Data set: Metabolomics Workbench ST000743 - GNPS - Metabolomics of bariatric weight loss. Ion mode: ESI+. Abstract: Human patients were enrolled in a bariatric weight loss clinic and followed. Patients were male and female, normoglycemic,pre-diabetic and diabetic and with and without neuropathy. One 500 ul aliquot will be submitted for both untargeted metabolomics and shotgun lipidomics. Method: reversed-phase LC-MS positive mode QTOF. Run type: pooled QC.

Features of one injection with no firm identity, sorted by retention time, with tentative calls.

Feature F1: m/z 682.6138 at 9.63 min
233.228: 3
297.244: 16 = C18H33O3+
369.353: 100 = C27H45+
553.344: 3
609.407: 6
647.628: 5
665.459: 21
665.590: 20 = C45H77O3+ loss of NH3
665.658: 3
682.619: 48 = C45H80NO3+ (precursor)
Probably CE 18:2;O, C45H76O3, as [M+NH4]+. A better scan would help confirm this. (p = 0.87)

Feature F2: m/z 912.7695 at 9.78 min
575.505: 2
599.503: 4
601.521: 95 = C39H69O4+
603.536: 29 = C39H71O4+
613.485: 7 = C39H65O5+
615.500: 4
625.518: 2
877.736: 3
895.744: 31 = C57H99O7+ loss of NH3
912.771: 100 = C57H102NO7+ (precursor)
Ion formula probably C57H102NO7+.

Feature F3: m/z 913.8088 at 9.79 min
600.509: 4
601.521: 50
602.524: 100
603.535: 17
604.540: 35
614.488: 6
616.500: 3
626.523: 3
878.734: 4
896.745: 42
Ion formula probably C58H106NO6+.

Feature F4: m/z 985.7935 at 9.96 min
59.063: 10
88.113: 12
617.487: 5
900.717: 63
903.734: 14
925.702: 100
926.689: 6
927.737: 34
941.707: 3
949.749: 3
Ion formula probably C63H105N2O6+. This ion alone may not settle the call.

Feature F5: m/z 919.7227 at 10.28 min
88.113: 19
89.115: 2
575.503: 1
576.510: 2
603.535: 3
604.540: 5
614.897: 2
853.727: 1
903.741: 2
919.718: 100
Ion formula probably C57H100KO6+. This ion alone may not settle the call.

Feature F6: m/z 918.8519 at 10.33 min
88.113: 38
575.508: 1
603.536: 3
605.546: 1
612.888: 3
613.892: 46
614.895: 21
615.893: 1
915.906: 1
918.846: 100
Ion formula probably C58H112NO6+. A better scan would help confirm this.

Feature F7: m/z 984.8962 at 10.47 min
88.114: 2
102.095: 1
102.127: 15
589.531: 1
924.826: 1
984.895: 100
Ion formula probably C63H118NO6+. (p = 0.72)

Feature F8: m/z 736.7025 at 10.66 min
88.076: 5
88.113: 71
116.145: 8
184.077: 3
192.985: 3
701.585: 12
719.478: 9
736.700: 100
Tentative formulas, best first: C50H90NO2+, score 0.36. Low-mass fragments fit 88.113 C5H14N+, 88.076 C4H10NO+.

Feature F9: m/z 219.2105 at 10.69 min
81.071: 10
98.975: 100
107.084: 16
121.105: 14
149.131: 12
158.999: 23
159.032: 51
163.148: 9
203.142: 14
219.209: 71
Ion formula probably C16H27+. The call may need more than this one scan. Much of the strong signal is not assigned to this ion.

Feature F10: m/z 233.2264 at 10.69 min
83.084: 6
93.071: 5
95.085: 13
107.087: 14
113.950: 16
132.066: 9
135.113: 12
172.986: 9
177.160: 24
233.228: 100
Ion formula probably C17H29+.

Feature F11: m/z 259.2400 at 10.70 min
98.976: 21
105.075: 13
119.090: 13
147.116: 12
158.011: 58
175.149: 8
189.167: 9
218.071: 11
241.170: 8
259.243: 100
Unknown.

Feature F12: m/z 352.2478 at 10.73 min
74.097: 100 = C4H12N+
86.094: 1
88.114: 1
279.097: 8
352.251: 72 = C20H34NO4+ (precursor)
Ion formula probably C20H34NO4+. A better scan would help confirm this. (p = 0.89)

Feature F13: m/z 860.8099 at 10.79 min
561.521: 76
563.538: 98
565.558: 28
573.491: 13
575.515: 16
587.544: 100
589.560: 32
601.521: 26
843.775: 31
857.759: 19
Ion formula C55H106NO5+; adduct and structure open. A better scan would help confirm this.

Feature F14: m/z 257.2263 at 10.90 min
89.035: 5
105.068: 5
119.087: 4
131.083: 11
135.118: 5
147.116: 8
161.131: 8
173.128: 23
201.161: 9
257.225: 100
Ion formula C19H29+; adduct and structure open. A better scan would help confirm this.

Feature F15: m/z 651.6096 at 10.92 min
81.071: 2
147.117: 1
243.208: 2
301.289: 1 = C22H37+
349.308: 1 = C23H41O2+
363.326: 17 = C24H43O2+
369.352: 30 = C27H45+
375.324: 3 = C25H43O2+
649.544: 1
651.611: 100 = C45H79O2+ (precursor)
A weak lead: CE 18:1, C45H78O2, [M+H]+. (p = 0.60)
